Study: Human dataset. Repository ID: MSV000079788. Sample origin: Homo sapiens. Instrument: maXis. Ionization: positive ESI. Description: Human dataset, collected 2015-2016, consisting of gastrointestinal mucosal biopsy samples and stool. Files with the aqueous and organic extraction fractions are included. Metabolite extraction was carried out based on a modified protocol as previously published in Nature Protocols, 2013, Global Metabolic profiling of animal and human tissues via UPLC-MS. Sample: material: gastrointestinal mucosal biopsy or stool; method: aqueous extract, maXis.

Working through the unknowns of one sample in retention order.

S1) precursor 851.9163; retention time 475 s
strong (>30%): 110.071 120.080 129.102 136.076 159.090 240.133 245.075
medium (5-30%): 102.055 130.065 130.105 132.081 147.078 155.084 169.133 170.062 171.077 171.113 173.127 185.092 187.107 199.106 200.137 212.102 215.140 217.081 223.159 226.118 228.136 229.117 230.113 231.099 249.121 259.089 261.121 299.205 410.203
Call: Fragments with one fitting formula: 132.081 C9H10N+, 130.065 C9H8N+, 102.055 C4H8NO2+. Possible markers: 130.065 (indole methylene).

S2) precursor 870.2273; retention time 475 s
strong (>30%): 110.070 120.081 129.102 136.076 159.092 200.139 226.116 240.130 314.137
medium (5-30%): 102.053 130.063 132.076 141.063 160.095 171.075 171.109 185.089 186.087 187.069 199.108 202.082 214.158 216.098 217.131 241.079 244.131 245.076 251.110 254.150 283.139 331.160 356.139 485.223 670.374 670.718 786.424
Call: Fragments with one fitting formula: 120.081 C8H10N+. Possible markers: 120.081 (phenylalanine immonium).

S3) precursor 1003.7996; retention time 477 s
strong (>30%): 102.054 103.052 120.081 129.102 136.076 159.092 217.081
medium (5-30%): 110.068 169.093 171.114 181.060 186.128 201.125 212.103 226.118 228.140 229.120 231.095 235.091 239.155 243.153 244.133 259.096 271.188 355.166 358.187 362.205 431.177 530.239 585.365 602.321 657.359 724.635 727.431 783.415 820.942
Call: Fragments with one fitting formula: 136.076 C8H10NO+, 120.081 C8H10N+, 102.054 C4H8NO2+. Possible markers: 136.076 (tyrosine immonium), 120.081 (phenylalanine immonium).

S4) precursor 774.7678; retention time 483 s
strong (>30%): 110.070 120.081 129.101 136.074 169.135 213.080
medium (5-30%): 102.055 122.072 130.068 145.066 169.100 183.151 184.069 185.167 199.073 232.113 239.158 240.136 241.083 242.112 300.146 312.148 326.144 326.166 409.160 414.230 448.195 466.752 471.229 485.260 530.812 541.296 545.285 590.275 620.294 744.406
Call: Fragments with one fitting formula: 120.081 C8H10N+, 102.055 C4H8NO2+. Possible markers: 120.081 (phenylalanine immonium).

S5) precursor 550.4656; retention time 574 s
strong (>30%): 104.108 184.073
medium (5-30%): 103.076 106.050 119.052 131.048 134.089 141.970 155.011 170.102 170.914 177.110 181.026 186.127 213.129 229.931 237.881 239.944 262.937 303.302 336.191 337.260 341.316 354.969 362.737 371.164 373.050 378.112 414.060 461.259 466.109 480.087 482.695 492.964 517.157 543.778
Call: Fragments with one fitting formula: 170.102 C6H12N5O+, 106.050 C3H8NO3+, 104.108 C5H14NO+, 103.076 C5H11O2+. Possible markers: 104.108 (choline).

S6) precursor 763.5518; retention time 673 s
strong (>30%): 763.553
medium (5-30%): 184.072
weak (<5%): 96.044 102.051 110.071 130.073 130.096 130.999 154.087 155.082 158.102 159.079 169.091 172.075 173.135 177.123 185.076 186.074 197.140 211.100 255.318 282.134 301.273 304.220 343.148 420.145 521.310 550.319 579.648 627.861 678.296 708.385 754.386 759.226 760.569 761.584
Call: Fragments with one fitting formula: 154.087 C8H12NO2+.

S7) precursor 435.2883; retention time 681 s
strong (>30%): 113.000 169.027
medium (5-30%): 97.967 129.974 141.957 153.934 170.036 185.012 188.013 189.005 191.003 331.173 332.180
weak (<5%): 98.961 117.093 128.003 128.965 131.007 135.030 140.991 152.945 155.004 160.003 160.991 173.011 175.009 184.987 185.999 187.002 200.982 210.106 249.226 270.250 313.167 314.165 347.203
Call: Ion formula probably C22H44O6P+. This scan alone may not settle the call.
Fragment ions: 113.000 CH6O4P+
Candidates, with the chance of each: 0.11 (4-octadecanoyloxy-3-oxobutyl)phosphonic acid, CCCCCCCCCCCCCCCCCC(=O)OCC(=O)CCP(=O)(O)O as [M+H]+; 0.09 CCCCCCCCCCCCCCCCCC(=O)OCC(O)COP(=O)(O)OC as [M+H-H2O]+; 0.08 CCC(=O)CCCCCCCCCCCCCCCOC1COP(=O)(O)CC1O as [M+H]+; 0.07 CCC(=O)CCCCCCCCCCCCCCCOC1CP(=O)(O)OCC1O as [M+H]+; 0.65 none of these

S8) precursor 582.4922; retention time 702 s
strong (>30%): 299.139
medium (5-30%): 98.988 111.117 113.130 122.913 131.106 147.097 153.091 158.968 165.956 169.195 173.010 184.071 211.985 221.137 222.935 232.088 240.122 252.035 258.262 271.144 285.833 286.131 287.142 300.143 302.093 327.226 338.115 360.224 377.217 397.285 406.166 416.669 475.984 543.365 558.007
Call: Fragments with one fitting formula: 169.195 C12H25+, 111.117 C8H15+.

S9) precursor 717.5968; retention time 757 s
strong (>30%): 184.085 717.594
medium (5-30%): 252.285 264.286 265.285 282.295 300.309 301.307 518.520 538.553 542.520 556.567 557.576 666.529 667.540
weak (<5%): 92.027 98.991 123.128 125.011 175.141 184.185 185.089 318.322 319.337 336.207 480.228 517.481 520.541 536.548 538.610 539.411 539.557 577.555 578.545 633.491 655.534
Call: Tentative formulas, best first: C40H81N2O8+ (58% of fragment height).

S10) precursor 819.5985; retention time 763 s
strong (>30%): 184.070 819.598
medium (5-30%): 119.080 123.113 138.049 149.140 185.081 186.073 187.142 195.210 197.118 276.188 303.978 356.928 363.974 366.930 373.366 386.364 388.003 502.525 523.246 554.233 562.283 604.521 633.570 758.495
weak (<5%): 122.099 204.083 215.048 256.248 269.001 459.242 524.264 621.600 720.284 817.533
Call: Ion formula probably C44H85NO10P+. What was isolated is the M+1 isotope of that ion.

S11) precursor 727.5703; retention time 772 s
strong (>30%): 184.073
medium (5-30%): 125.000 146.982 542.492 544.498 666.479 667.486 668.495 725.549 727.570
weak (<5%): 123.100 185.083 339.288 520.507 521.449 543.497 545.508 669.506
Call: Likely formula C41H79N2O6P ([M+H]+, ion C41H80N2O6P+).
Fragment ions: 125.000 C2H6O4P+; 184.073 C5H15NO4P+; 339.288 C21H39O3+; 520.507 C34H66NO2+; 542.492 C36H64NO2+; 668.495 C38H71NO6P+; 727.570 C41H80N2O6P+ precursor

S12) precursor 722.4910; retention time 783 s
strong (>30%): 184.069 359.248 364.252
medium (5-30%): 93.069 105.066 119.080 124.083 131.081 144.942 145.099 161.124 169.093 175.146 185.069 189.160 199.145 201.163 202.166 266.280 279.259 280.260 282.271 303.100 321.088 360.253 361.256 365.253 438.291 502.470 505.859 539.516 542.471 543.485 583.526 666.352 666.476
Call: Fragments with one fitting formula: 119.080 C4H11N2O2+.
